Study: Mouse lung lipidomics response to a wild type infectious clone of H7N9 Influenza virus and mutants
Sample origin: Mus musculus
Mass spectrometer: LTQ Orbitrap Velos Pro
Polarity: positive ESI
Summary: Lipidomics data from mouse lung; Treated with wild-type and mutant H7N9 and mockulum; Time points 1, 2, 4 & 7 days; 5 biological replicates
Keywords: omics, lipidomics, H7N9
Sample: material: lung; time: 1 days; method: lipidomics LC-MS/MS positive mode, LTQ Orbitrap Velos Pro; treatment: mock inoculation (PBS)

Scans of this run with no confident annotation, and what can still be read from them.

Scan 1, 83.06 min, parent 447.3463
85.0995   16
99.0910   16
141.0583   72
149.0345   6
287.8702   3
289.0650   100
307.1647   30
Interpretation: Ion formula probably C28H47O4+. This scan alone may not settle the call. Some main peaks are unassigned, so the spectrum may be mixed.

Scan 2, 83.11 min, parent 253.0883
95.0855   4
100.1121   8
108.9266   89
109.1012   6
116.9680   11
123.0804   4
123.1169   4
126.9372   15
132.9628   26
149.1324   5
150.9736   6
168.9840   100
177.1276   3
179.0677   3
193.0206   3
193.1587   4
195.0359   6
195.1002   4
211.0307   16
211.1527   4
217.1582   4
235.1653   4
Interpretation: Small ions: 109.1012 C8H13+.

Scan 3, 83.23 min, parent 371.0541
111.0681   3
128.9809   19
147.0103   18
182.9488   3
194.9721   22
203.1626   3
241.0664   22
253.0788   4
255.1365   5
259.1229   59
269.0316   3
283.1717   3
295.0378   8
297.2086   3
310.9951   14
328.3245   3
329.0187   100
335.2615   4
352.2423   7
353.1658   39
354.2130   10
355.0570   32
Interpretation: Likely metal adduct ion. This scan alone may not settle the call.

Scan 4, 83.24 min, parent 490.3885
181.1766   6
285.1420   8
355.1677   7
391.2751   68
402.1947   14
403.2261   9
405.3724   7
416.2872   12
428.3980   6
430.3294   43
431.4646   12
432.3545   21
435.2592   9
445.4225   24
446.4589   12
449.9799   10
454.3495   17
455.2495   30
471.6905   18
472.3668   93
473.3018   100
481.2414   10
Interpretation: Ion formula probably C30H52NO4+.

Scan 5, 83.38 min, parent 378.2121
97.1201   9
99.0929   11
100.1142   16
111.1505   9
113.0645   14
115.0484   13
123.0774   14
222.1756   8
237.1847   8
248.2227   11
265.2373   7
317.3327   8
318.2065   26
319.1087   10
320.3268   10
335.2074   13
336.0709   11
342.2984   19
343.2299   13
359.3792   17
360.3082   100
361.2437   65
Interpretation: Mass differences fit HNCO to 335.2074.

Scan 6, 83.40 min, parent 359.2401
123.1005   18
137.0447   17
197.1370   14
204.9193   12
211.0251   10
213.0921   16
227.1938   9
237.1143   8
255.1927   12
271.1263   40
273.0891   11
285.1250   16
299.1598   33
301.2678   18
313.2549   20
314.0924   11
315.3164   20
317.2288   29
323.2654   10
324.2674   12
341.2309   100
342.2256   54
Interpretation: Mass differences fit H2O to 341.2309.

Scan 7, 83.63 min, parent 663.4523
427.0629   3
439.2025   14 C26H32O4P+
495.2655   100 C30H40O4P+ loss of C12H24
551.3275   63 C34H48O4P+ loss of C8H16
607.3904   17 C38H56O4P+ loss of C4H8
663.4576   2 C42H64O4P+ (precursor)
Interpretation: [M+H]+ of C42H63O4P, probably Tris(2,4-di-tert-butylphenyl)phosphate, CC(C)(C)c1ccc(OP(=O)(Oc2ccc(C(C)(C)C)cc2C(C)(C)C)Oc2ccc(C(C)(C)C)cc2C(C)(C)C)c(C(C)(C)C)c1. Class: Organic phosphoric acids and derivatives.
Possible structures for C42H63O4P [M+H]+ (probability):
80% Tris(2,4-di-tert-butylphenyl)phosphate, CC(C)(C)c1ccc(OP(=O)(Oc2ccc(C(C)(C)C)cc2C(C)(C)C)Oc2ccc(C(C)(C)C)cc2C(C)(C)C)c(C(C)(C)C)c1
4% tris(3,5-ditert-butylphenyl) phosphate, CC(C)(C)c1cc(OP(=O)(Oc2cc(C(C)(C)C)cc(C(C)(C)C)c2)Oc2cc(C(C)(C)C)cc(C(C)(C)C)c2)cc(C(C)(C)C)c1
16% none of these

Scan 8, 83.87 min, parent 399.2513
128.9721   3
199.0659   13
255.1500   20
273.1389   5
299.1783   100 C16H28O3P+ loss of C2H12O4
300.0806   3
325.2306   2
339.2612   4
381.2748   16
382.3272   2
Interpretation: [M+H]+ of C18H39O7P, probably Tri(butoxyethyl)phosphate, CCCCOCCOP(=O)(OCCOCCCC)OCCOCCCC. Class: Organic phosphoric acids and derivatives. This scan alone may not settle the call.
Possible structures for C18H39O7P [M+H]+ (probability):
85% Tri(butoxyethyl)phosphate, CCCCOCCOP(=O)(OCCOCCCC)OCCOCCCC
15% none of these

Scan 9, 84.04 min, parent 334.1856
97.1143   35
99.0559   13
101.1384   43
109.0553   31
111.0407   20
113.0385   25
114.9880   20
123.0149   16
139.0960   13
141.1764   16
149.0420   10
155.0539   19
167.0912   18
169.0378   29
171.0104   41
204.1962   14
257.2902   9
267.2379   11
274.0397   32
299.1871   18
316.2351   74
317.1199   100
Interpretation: Small ions: 113.0385 C9H5+, 99.0559 C4H7N2O+.

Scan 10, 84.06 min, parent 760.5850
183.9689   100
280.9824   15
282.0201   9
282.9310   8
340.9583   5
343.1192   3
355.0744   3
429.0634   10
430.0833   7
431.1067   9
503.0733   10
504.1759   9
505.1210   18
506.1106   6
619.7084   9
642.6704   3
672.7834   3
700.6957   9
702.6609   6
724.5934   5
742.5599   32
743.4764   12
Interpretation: Composition C42H83NO8P+; not identified further. This scan alone may not settle the call. Some main peaks are unassigned, so the spectrum may be mixed.

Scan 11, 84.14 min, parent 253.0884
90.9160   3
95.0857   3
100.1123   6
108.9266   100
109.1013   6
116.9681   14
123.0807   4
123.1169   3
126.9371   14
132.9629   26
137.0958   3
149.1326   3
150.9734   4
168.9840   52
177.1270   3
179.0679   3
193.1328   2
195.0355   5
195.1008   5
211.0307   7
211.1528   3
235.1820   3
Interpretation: Small ions: 109.1013 C8H13+.

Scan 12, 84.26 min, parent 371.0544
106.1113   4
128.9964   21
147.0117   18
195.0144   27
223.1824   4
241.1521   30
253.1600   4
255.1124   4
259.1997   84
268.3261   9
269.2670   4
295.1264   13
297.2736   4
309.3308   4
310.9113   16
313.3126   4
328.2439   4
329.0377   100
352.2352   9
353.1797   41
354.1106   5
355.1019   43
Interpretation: Likely metal adduct ion. This scan alone may not settle the call.

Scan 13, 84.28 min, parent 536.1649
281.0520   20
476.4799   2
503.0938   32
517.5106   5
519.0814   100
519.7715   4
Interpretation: Likely siloxane background ion. This scan alone may not settle the call.

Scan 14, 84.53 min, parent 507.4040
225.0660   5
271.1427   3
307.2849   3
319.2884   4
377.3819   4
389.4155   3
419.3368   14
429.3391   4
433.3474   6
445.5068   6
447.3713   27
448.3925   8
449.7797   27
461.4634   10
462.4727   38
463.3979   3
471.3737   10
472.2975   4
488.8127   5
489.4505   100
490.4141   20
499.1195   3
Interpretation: Ion formula probably C31H55O5+. This scan alone may not settle the call. Some main peaks are unassigned, so the spectrum may be mixed.

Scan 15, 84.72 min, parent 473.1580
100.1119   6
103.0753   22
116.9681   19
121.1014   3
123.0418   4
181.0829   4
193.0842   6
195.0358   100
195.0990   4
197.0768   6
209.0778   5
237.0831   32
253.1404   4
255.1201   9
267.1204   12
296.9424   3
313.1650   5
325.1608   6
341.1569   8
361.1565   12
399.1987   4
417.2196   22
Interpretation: Small ions: 103.0753 C5H11O2+, 100.1119 C6H14N+.
